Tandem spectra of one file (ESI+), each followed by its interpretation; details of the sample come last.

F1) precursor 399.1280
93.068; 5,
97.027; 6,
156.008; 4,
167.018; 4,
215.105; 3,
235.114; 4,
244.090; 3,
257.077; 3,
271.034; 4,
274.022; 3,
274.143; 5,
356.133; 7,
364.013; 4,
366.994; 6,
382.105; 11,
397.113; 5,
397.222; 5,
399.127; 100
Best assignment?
Ion formula C17H20N4NaO6+; adduct and structure open. This ion alone may not settle the call. Retention time: 2.5 min.

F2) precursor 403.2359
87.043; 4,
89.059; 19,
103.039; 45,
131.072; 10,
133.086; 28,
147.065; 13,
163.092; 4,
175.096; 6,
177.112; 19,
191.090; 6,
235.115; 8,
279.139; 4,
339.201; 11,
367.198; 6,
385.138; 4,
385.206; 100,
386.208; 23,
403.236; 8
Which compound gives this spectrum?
Reads as magnesium adduct ion (MgC14H36N4O6Na+). Retention time: 2.5 min.

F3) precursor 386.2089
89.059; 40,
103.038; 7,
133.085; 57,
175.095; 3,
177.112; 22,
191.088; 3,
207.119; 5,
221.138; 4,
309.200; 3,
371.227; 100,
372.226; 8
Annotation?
Reads as magnesium adduct ion (MgC13H34N2O9+). A better scan would help confirm this. Retention time: 2.5 min.

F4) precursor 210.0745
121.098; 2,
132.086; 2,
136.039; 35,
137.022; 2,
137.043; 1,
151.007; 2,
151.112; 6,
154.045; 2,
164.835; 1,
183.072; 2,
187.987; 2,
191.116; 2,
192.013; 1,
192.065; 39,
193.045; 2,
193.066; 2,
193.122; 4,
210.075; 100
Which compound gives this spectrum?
Ion formula C10H12NO4+; adduct and structure open. A better scan would help confirm this. Retention time: 2.5 min.
Chance of each structure for C10H11NO4 [M+H]+: 4-(4-nitrophenyl)butanoic acid, O=C(O)CCCc1ccc([N+](=O)[O-])cc1 0.14; 2-hydroxy-5-(propanoylamino)benzoic acid, CCC(=O)Nc1ccc(O)c(C(=O)O)c1 0.06; 5-hydroxy-2-(propanoylamino)benzoic acid, CCC(=O)Nc1ccc(O)cc1C(=O)O 0.06; none of these 0.74
Peak assignments: 210.075 C10H12NO4+ precursor; 192.065 C10H10NO3+ loss of H2O; 136.039 C7H6NO2+ loss of C3H6O2

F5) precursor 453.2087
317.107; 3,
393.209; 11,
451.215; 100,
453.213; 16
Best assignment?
Ion formula C18H38KO10+; adduct and structure open. This ion alone may not settle the call. Some main peaks are unassigned, so the spectrum may be mixed. Retention time: 2.6 min.

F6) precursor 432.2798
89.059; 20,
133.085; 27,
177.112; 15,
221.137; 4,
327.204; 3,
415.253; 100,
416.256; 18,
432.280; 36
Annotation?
[M+NH4]+ of C18H38O10, probably Nonaethylene glycol, OCCOCCOCCOCCOCCOCCOCCOCCOCCO. Retention time: 2.6 min.
Chance of each structure for C18H38O10 [M+NH4]+: Nonaethylene glycol, OCCOCCOCCOCCOCCOCCOCCOCCOCCO 0.87; none of these 0.13
Peak assignments: 432.280 C18H42NO10+ precursor; 415.253 C18H39O10+ loss of NH3; 221.137 C10H21O5+; 177.112 C8H17O4+; 133.085 C6H13O3+; 89.059 C4H9O2+

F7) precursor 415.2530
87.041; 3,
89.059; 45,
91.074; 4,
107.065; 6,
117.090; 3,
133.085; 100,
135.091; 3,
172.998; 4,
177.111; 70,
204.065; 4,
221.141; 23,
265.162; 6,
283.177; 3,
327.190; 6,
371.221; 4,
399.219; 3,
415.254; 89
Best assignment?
[M+H]+ of C18H38O10, probably Nonaethylene glycol, OCCOCCOCCOCCOCCOCCOCCOCCOCCO. Retention time: 2.6 min.
Chance of each structure for C18H38O10 [M+H]+: Nonaethylene glycol, OCCOCCOCCOCCOCCOCCOCCOCCOCCO 0.82; none of these 0.18
Peak assignments: 415.254 C18H39O10+ precursor; 177.111 C8H17O4+; 133.085 C6H13O3+; 89.059 C4H9O2+

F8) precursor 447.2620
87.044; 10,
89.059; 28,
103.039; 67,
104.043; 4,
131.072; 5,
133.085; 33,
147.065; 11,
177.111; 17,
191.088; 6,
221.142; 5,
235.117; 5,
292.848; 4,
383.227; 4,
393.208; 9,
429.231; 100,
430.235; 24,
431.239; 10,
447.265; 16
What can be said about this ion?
Small ions: 103.039 C4H7O3+, 89.059 C4H9O2+, 87.044 C4H7O2+. Commonly read as 89.059 (polyethylene glycol unit), though other structures fit. Retention time: 2.6 min.

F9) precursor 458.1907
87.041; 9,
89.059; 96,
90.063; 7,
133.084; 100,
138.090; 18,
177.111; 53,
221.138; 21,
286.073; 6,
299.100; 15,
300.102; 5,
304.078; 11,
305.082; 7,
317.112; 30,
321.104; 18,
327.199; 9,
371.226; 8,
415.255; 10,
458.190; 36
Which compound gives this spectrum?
Tentative composition C23H28N3O7+. A better scan would help confirm this. Retention time: 2.7 min.
Peak assignments: 458.190 C23H28N3O7+ precursor; 317.112 C16H17N2O5+; 299.100 C13H17NO7+•; 221.138 C10H21O5+; 138.090 C8H12NO+; 89.059 C4H9O2+

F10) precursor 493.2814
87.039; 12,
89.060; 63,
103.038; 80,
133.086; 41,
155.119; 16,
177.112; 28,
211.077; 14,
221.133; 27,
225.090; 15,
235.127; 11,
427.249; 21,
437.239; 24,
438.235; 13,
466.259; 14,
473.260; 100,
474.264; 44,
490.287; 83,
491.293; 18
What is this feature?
Likely formula C28H36N4O4 ([M+H]+, ion C28H37N4O4+). A better scan would help confirm this. Retention time: 2.7 min.
Chance of each structure for C28H36N4O4 [M+H]+: O=C1C2c3cc(ccc3OC2c2ccc(O)cc2)C2CC(O)=NCCCN1CCCCNCCCN2 0.22; O=C1CC2NCCCNCCCCN(CCCN1)C(=O)C=Cc1ccc(O)c(c1)Oc1ccc2cc1 0.12; O=C1CC2NCCCNCCCCN(CCCN1)C(=O)C1c3c(cccc32)OC1c1ccc(O)cc1 0.12; none of these 0.54
Peak assignments: 466.259 C26H34N4O4+•; 427.249 C27H31N4O+ loss of CH6O3; 225.090 C15H13O2+; 221.133 C17H17+

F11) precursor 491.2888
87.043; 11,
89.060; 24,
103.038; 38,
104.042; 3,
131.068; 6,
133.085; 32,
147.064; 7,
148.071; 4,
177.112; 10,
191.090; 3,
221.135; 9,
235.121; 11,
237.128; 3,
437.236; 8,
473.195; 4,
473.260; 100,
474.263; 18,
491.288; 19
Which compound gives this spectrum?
Tentative composition C28H44O5P+. This spectrum alone may not be enough to confirm it. Retention time: 2.7 min.

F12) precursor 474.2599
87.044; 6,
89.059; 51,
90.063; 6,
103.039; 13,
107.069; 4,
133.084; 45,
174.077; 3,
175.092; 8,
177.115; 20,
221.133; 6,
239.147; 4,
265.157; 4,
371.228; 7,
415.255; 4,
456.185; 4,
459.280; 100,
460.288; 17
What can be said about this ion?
Small ions: 103.039 C4H7O3+, 89.059 C4H9O2+, 87.044 C4H7O2+. Commonly read as 89.059 (polyethylene glycol unit), though other structures fit. Retention time: 2.7 min.

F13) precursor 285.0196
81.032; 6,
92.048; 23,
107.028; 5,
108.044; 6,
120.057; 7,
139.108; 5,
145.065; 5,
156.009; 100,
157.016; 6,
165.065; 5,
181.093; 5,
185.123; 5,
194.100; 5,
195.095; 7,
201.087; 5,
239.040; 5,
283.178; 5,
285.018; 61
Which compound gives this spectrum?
Tentatively Sulfachloropyridazine, Nc1ccc(S(=O)(=O)Nc2ccc(Cl)nn2)cc1 (C10H9ClN4O2S, [M+H]+). Class: Benzene and substituted derivatives. Retention time: 2.7 min.
Chance of each structure for C10H9ClN4O2S [M+H]+: Sulfachloropyridazine, Nc1ccc(S(=O)(=O)Nc2ccc(Cl)nn2)cc1 0.57; Sulfaclozine, Nc1ccc(S(=O)(=O)Nc2cncc(Cl)n2)cc1 0.27; none of these 0.16
Peak assignments: 285.018 C10H10ClN4O2S+ precursor; 165.065 C8H9N2O2+; 157.016 C6H6ClN2O+; 108.044 C6H6NO+

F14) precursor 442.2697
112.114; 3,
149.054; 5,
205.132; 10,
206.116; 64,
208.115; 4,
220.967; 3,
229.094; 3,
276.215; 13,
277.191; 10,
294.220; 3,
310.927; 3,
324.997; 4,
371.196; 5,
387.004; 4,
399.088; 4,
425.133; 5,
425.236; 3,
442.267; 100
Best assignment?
Tentative composition C25H36N3O4+. Retention time: 2.7 min.
Peak assignments: 442.267 C25H36N3O4+ precursor; 371.196 C21H27N2O4+ loss of C4H9N; 294.220 C21H28N+; 277.191 C16H25N2O2+; 206.116 C12H16NO2+; 205.132 C12H17N2O+

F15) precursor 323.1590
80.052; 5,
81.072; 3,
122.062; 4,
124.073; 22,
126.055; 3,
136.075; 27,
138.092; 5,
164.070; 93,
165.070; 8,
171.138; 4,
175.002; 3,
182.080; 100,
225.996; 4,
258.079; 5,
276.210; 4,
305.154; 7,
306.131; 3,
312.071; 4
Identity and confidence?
Tentative composition C16H23N2O5+. Retention time: 2.8 min.
Peak assignments: 182.080 C9H12NO3+; 171.138 C10H19O2+; 164.070 C9H10NO2+; 138.092 C8H12NO+; 136.075 C8H10NO+

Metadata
Organism or sample type: Homo sapiens
Acquired on: maXis impact HD
Preparation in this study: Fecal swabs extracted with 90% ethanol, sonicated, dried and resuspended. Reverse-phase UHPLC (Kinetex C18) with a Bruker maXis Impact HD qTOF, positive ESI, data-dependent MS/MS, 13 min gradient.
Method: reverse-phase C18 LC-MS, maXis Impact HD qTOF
Material: stool (fecal swab)
Extract: 90% ethanol-water
Title: American Gut Phase 1 - Metabolomics
Accession: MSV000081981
